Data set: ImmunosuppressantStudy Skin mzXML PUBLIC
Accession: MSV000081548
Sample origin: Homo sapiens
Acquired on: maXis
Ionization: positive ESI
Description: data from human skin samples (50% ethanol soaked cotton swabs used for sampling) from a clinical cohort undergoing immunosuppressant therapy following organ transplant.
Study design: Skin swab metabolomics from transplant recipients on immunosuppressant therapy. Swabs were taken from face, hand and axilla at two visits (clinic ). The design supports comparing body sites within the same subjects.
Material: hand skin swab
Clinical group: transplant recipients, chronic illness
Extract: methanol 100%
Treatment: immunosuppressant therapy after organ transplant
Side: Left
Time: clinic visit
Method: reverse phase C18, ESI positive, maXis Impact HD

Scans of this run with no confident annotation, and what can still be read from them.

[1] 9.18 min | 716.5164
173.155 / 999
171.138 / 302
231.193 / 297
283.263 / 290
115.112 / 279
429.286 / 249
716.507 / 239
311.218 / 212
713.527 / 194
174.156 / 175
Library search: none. Formula: undetermined. Small ions: 173.155 C10H21O2+.

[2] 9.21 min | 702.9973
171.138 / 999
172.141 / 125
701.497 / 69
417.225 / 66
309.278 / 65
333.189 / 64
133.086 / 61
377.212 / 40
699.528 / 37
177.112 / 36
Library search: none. Formula: undetermined. Small ions: 171.138 C10H19O2+, 133.086 C6H13O3+.

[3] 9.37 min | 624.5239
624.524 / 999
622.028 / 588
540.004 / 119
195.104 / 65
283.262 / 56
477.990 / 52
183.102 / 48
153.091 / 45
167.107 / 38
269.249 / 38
Ion formula probably C37H70NO6+. A better scan would help confirm this.
